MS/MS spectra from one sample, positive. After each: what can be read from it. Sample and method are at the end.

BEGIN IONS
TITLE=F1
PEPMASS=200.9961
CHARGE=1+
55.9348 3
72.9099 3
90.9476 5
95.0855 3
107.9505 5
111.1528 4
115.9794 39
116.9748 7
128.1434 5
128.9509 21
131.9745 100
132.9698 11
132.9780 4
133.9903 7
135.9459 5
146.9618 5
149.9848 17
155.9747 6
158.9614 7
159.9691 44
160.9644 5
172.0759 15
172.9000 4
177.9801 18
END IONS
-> Likely inorganic or metal-containing ion. Confidence 0.80. tR 4.8 min.

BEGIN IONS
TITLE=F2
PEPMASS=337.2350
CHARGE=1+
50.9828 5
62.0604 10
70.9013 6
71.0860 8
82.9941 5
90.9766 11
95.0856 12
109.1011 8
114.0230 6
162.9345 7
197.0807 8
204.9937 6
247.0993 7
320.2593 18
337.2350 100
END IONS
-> Tentative composition C18H34NaO4+. This scan alone may not settle the call. tR 4.8 min.

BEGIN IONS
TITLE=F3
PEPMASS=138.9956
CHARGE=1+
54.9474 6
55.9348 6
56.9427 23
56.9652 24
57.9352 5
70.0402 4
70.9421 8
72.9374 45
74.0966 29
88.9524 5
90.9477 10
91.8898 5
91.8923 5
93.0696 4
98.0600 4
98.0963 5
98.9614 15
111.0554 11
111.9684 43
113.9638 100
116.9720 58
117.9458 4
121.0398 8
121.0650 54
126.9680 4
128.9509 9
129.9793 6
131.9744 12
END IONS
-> Likely inorganic or metal-containing ion. Confidence 0.80. tR 4.8 min.

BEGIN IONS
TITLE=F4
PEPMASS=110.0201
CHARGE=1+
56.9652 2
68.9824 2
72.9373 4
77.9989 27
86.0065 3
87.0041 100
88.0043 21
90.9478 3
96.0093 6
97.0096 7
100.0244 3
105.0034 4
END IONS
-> Probably not a sample metabolite as such: magnesium adduct ion, MgC2H4N3O+. Confidence 0.91. tR 4.9 min.

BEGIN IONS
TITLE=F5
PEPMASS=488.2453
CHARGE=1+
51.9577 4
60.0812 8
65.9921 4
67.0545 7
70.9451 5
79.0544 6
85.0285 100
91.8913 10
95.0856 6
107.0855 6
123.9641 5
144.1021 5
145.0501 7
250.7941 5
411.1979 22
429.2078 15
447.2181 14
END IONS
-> Low-mass fragments fit 145.0501 C6H9O4+, 144.1021 C7H14NO2+, 107.0855 C8H11+, 95.0856 C7H11+, 85.0285 C4H5O2+, 79.0544 C6H7+, 67.0545 C5H7+, 60.0812 C3H10N+. No formula scored well. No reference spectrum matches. tR 4.9 min.

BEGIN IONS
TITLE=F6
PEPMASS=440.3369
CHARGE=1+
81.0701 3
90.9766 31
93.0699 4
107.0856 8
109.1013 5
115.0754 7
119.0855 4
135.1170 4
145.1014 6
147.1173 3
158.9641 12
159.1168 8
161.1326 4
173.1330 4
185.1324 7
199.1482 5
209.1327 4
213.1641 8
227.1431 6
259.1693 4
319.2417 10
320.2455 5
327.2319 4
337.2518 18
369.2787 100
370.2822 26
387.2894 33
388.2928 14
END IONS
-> [M+NH4]+ of C25H42O5; probably Cholic Acid, Methyl Ester, COC(=O)CCC(C)C1CCC2C3C(O)CC4CC(O)CCC4(C)C3CC(O)C12C or a near isomer. Class: Steroids and steroid derivatives. Confidence 0.90. tR 4.9 min.
Peak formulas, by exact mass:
m/z 387.2894 C25H39O3+
m/z 369.2787 C25H37O2+
m/z 227.1431 C16H19O+
m/z 213.1641 C16H21+
m/z 209.1327 C16H17+
m/z 199.1482 C15H19+
m/z 185.1324 C14H17+
m/z 161.1326 C12H17+
m/z 159.1168 C12H15+
m/z 145.1014 C11H13+
m/z 135.1170 C10H15+
m/z 119.0855 C9H11+
m/z 115.0754 C6H11O2+
m/z 109.1013 C8H13+
m/z 107.0856 C8H11+
Structure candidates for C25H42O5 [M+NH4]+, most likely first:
Cholic Acid, Methyl Ester, COC(=O)CCC(C)C1CCC2C3C(O)CC4CC(O)CCC4(C)C3CC(O)C12C, p=0.27
CC(CC(C)C1CCC2C3C(O)CC4CC(O)CCC4(C)C3CC(O)C12C)C(=O)O, p=0.06
COC(=O)CCC(C)C1CC(O)C2C3C(O)CC4CC(O)CCC4(C)C3CCC12C, p=0.03
other, p=0.64

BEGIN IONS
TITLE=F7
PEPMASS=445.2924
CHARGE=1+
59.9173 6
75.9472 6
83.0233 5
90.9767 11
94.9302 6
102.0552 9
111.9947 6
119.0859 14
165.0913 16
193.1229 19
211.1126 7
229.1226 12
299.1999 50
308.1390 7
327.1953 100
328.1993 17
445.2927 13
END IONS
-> Low-mass fragments fit 165.0913 C10H13O2+, 119.0859 C9H11+, 102.0552 C4H8NO2+. No formula scored well. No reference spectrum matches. tR 4.9 min.

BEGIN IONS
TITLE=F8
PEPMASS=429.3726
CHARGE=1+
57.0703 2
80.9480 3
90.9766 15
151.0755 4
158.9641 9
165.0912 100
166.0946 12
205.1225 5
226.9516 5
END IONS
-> Likely formula C29H48O2 ([M+H]+, ion C29H49O2+). Class: Prenol lipids. Confidence 0.74. tR 5.0 min.
Peak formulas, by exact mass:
m/z 205.1225 C13H17O2+
m/z 165.0912 C10H13O2+
m/z 151.0755 C9H11O2+
Structure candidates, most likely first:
Cc1c(C)c2c(c(C)c1O)CCC(C)(C=CCC(C)CCCC(C)CCCC(C)C)O2 as [M+H]+, p=0.13
Cc1c(C)c2c(c(C)c1O)CCC(C)(CCCC(C)CCCC(C)CCCC(C)(C)O)O2 as [M+H-H2O]+, p=0.07
13-hydroxy-alpha-tocopherol, Cc1c(C)c2c(c(C)c1O)CCC(C)(CCCC(C)CCCC(C)CCCC(C)CO)O2 as [M+H-H2O]+, p=0.04
other, p=0.76

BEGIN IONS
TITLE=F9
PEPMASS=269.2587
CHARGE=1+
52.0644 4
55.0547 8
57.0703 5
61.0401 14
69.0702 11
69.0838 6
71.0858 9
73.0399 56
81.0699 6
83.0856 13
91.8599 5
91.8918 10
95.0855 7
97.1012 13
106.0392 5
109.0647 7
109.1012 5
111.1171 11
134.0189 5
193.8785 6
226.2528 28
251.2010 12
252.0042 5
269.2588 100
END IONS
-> Likely formula C16H32N2O ([M+H]+, ion C16H33N2O+). Confidence 0.78. tR 5.0 min.
Peak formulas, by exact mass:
m/z 269.2588 C16H33N2O+ (precursor)
m/z 226.2528 C15H32N+
m/z 111.1171 C8H15+
m/z 109.1012 C8H13+
m/z 109.0647 C7H9O+
m/z 97.1012 C7H13+
m/z 95.0855 C7H11+
m/z 83.0856 C6H11+
m/z 81.0699 C6H9+
m/z 73.0399 C2H5N2O+
m/z 71.0858 C5H11+
m/z 69.0702 C5H9+
m/z 57.0703 C4H9+
m/z 55.0547 C4H7+

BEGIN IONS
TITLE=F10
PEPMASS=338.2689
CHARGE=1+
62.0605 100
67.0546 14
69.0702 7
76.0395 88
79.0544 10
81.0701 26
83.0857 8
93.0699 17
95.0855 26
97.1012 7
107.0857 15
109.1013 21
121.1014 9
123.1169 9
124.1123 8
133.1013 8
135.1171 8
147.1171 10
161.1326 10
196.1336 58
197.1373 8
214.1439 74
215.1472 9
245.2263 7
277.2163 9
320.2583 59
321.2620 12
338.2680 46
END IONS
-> Tentatively the lipid NAE 18:3;O (C20H35NO3, [M+H]+). Confidence 0.67. tR 5.0 min.
Peak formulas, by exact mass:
m/z 338.2680 C20H36NO3+ (precursor)
m/z 320.2583 C20H34NO2+
m/z 277.2163 C18H29O2+
m/z 245.2263 C18H29+
m/z 214.1439 C11H20NO3+
m/z 196.1336 C11H18NO2+
m/z 161.1326 C12H17+
m/z 147.1171 C11H15+
m/z 135.1171 C10H15+
m/z 133.1013 C10H13+
m/z 124.1123 C8H14N+
m/z 123.1169 C9H15+
m/z 121.1014 C9H13+
m/z 109.1013 C8H13+
m/z 107.0857 C8H11+
m/z 97.1012 C7H13+
m/z 95.0855 C7H11+
m/z 93.0699 C7H9+
m/z 83.0857 C6H11+
m/z 81.0701 C6H9+
m/z 79.0544 C6H7+
m/z 76.0395 C2H6NO2+
m/z 69.0702 C5H9+
m/z 67.0546 C5H7+
m/z 62.0605 C2H8NO+

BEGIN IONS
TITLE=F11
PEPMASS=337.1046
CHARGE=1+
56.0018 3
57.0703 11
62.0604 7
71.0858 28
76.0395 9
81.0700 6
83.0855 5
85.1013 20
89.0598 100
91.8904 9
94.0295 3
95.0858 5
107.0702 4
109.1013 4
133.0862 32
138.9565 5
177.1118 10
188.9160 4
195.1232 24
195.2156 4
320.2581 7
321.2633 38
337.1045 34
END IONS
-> [M+Na]+ of C18H18O5, probably Diethylene glycol dibenzoate, O=C(OCCOCCOC(=O)c1ccccc1)c1ccccc1. This ion alone may not settle the call. Confidence 0.79. tR 5.1 min.
Peak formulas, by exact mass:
m/z 337.1045 C18H18NaO5+ (precursor)
m/z 107.0702 C4H11O3+
m/z 95.0858 C7H11+
m/z 85.1013 C6H13+
m/z 83.0855 C6H11+
m/z 81.0700 C6H9+
m/z 71.0858 C5H11+
m/z 57.0703 C4H9+

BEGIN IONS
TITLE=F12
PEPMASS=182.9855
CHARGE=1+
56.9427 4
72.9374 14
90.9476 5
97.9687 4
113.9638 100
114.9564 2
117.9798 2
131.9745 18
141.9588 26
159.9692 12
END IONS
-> Likely inorganic or metal-containing ion. Confidence 0.80. tR 5.1 min.

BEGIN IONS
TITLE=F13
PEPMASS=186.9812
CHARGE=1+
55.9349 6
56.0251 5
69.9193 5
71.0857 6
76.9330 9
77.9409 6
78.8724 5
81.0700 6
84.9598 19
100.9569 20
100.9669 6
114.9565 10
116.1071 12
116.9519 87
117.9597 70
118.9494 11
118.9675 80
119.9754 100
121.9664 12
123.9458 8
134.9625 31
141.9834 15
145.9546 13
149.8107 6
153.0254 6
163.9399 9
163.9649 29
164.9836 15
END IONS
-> Likely inorganic or metal-containing ion. Confidence 0.80. tR 5.1 min.

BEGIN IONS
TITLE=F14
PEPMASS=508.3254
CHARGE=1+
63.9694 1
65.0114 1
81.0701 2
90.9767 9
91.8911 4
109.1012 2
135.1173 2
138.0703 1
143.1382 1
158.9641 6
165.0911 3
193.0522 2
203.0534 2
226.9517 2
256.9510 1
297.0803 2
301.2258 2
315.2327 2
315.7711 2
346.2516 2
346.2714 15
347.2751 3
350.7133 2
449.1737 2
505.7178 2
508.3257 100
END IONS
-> Tentative composition C26H47NNaO7+. This ion alone may not settle the call. tR 5.1 min.

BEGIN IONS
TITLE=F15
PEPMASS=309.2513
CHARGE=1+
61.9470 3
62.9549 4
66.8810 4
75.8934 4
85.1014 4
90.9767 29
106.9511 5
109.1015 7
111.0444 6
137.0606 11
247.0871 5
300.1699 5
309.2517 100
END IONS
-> Low-mass fragments fit 109.1015 C8H13+, 85.1014 C6H13+. No formula scored well. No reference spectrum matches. tR 5.1 min.

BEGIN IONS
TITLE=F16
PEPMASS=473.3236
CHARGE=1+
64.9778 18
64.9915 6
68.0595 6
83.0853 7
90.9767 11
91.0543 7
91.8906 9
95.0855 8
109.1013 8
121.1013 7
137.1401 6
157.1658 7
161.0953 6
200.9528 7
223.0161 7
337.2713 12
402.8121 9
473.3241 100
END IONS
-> Tentative composition C27H46NaO5+. This scan alone may not settle the call. tR 5.2 min.

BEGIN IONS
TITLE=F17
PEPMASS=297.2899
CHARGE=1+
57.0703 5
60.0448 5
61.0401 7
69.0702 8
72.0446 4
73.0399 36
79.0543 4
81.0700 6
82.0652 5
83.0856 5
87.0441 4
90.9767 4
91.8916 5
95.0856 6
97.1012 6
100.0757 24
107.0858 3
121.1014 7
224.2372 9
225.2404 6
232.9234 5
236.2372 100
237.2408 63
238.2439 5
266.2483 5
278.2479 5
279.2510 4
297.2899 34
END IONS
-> [M+H]+ of C18H36N2O; a weak lead is [(Z)-heptadec-8-enyl]urea, CCCCCCCCC=CCCCCCCCNC(N)=O or something close to it. Confidence 0.57. tR 5.2 min.
Peak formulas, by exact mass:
m/z 297.2899 C18H37N2O+ (precursor)
m/z 266.2483 C17H32NO+
m/z 236.2372 C16H30N+
m/z 224.2372 C15H30N+
m/z 121.1014 C9H13+
m/z 100.0757 C5H10NO+
m/z 97.1012 C7H13+
m/z 95.0856 C7H11+
m/z 83.0856 C6H11+
m/z 82.0652 C5H8N+
m/z 81.0700 C6H9+
m/z 79.0543 C6H7+
m/z 73.0399 C2H5N2O+
m/z 72.0446 C3H6NO+
m/z 69.0702 C5H9+
m/z 60.0448 C2H6NO+
m/z 57.0703 C4H9+
Structure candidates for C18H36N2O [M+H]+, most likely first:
[(Z)-heptadec-8-enyl]urea, CCCCCCCCC=CCCCCCCCNC(N)=O, p=0.57
other, p=0.43

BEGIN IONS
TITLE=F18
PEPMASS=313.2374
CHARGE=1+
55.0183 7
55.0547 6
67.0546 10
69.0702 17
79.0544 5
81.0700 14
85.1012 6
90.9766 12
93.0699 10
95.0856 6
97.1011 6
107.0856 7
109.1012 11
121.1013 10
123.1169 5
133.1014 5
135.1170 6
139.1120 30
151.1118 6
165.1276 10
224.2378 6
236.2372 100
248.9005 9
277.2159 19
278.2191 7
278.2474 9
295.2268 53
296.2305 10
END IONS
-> Tentative composition C18H33O4+. Confidence 0.89. tR 5.2 min.
Peak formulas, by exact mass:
m/z 295.2268 C18H31O3+
m/z 277.2159 C18H29O2+
m/z 165.1276 C11H17O+
m/z 151.1118 C10H15O+
m/z 139.1120 C9H15O+
m/z 135.1170 C10H15+
m/z 133.1014 C10H13+
m/z 123.1169 C9H15+
m/z 121.1013 C9H13+
m/z 109.1012 C8H13+
m/z 107.0856 C8H11+
m/z 97.1011 C7H13+
m/z 95.0856 C7H11+
m/z 93.0699 C7H9+
m/z 85.1012 C6H13+
m/z 81.0700 C6H9+
m/z 79.0544 C6H7+
m/z 69.0702 C5H9+
m/z 67.0546 C5H7+
m/z 55.0547 C4H7+
m/z 55.0183 C3H3O+

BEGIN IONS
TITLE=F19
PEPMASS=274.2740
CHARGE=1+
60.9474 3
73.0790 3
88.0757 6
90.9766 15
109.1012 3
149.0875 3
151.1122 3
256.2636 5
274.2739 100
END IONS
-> Tentative composition C16H36NO2+. tR 5.2 min.

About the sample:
Organism: Homo sapiens
Mass spectrometer: Q Exactive
Preparation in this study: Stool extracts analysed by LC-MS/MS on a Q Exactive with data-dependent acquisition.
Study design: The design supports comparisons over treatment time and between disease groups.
Time: week 0
Clinical group: inflammatory bowel disease
Material: feces
Study: Untargeted Metabolomics Samples UCSD
